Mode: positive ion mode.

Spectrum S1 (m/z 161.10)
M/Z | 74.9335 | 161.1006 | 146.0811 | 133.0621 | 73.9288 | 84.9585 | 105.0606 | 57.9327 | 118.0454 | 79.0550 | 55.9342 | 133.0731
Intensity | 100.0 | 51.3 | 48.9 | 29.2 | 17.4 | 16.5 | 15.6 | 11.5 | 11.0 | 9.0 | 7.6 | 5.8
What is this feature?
Reads as inorganic or metal-containing ion. This scan alone may not settle the call. tR 733 s.

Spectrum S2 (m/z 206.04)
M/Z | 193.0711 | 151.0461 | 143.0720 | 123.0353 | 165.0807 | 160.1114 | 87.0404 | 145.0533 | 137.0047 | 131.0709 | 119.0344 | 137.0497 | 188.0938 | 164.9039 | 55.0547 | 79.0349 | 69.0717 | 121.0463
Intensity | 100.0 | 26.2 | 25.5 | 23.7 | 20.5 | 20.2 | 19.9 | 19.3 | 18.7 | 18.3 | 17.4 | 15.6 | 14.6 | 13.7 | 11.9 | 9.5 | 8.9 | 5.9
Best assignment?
Reads as inorganic or metal-containing ion. This scan alone may not settle the call. tR 732 s.

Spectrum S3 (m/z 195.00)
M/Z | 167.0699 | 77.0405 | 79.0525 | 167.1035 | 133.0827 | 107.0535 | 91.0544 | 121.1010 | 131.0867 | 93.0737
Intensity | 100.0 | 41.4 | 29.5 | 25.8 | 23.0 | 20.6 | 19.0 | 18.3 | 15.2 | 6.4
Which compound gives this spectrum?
No confident formula. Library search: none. tR 731 s.

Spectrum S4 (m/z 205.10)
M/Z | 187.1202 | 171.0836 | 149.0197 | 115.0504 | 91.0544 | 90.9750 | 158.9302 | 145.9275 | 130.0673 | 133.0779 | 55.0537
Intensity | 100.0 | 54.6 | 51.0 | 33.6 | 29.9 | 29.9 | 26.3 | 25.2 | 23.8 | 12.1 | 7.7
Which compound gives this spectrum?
No confident formula. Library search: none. tR 731 s.

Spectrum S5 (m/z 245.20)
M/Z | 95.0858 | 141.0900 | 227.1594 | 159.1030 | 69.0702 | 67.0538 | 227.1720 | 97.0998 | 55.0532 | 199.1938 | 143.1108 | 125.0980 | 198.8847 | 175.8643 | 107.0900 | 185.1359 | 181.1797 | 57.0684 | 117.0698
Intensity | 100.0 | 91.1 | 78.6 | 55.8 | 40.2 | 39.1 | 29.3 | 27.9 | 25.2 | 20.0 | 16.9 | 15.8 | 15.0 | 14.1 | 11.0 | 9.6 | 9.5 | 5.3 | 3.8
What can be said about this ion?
No confident formula. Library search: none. tR 734 s.

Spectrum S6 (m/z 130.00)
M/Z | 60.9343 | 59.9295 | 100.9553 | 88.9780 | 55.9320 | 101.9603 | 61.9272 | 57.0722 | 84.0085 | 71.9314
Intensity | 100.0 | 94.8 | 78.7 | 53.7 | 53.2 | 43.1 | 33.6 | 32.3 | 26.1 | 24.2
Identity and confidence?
Reads as inorganic or metal-containing ion. This scan alone may not settle the call. tR 731 s.

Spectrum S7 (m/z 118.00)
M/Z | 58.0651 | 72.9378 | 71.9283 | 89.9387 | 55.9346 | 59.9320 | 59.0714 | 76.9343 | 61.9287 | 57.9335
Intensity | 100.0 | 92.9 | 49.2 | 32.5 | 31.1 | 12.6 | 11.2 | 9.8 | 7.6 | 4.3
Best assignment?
Reads as inorganic or metal-containing ion. tR 731 s.

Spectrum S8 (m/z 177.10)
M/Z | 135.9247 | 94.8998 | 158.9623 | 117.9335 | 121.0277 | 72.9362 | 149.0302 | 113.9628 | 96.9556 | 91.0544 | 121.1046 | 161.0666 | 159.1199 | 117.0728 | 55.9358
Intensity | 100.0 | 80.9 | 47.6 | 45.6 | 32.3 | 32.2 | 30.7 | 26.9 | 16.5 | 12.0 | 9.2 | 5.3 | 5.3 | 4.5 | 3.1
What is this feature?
Reads as inorganic or metal-containing ion. tR 733 s.

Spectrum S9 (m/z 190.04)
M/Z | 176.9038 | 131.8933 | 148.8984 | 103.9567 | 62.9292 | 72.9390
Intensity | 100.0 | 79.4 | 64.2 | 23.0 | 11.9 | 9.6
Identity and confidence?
Reads as inorganic or metal-containing ion. tR 732 s.

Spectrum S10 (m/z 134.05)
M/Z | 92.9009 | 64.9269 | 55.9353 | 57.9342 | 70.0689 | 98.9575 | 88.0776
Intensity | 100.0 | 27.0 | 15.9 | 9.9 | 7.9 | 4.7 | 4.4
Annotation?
Reads as inorganic or metal-containing ion. This scan alone may not settle the call. The spectrum may be mixed. tR 732 s.

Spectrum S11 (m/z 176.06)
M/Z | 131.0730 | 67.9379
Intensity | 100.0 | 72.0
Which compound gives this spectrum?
Reads as inorganic or metal-containing ion. This scan alone may not settle the call. tR 732 s.

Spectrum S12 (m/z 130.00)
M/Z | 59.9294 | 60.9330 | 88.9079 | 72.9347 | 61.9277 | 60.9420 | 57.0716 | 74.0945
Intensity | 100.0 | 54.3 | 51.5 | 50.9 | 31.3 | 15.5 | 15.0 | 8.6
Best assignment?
Reads as inorganic or metal-containing ion. tR 734 s.

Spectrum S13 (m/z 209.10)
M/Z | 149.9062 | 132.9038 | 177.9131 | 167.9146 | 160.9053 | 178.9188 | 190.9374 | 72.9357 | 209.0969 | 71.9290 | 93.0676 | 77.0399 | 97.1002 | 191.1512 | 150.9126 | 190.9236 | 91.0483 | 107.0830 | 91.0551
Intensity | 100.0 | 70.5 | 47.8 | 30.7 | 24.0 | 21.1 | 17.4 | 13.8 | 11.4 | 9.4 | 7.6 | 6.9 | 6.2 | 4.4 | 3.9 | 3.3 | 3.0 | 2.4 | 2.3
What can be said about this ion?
Reads as inorganic or metal-containing ion. tR 734 s.

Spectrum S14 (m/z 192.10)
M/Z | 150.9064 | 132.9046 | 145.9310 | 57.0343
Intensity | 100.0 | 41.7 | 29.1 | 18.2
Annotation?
Reads as inorganic or metal-containing ion. This scan alone may not settle the call. tR 733 s.

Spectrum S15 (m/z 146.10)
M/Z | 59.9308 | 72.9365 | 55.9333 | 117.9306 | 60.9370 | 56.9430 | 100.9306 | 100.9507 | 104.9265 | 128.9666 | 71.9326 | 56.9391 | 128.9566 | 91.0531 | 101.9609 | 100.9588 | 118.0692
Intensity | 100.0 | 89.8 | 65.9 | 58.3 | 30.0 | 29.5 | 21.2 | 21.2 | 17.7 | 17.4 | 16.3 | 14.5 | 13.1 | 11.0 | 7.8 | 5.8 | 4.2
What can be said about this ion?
Reads as inorganic or metal-containing ion. tR 733 s.

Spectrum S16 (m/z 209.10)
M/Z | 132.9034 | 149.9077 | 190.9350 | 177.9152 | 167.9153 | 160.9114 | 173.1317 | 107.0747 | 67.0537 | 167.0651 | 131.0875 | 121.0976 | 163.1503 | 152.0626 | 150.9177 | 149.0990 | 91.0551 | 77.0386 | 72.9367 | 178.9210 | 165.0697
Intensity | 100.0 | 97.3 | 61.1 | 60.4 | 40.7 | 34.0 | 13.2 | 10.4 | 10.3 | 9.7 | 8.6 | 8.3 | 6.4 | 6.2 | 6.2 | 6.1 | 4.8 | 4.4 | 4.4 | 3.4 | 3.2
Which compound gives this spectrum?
Reads as inorganic or metal-containing ion. tR 732 s.

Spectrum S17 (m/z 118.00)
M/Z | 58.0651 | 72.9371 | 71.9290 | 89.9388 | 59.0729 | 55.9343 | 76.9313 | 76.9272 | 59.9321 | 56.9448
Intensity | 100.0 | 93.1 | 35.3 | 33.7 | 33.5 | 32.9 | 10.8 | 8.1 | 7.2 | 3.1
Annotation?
Reads as inorganic or metal-containing ion. tR 733 s.

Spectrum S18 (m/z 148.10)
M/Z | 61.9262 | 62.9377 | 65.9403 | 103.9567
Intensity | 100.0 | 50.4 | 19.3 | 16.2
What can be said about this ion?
Reads as inorganic or metal-containing ion. This scan alone may not settle the call. tR 733 s.

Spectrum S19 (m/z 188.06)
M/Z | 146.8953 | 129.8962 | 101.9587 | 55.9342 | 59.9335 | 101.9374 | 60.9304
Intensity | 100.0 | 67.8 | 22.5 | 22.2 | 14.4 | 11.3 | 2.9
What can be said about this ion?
Reads as inorganic or metal-containing ion. tR 732 s.

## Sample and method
Source: Mus musculus
Instrument: ABI Sciex 5600 TripleTOF
Genotype: wild type
Treatment: untreated control
Material: serum
This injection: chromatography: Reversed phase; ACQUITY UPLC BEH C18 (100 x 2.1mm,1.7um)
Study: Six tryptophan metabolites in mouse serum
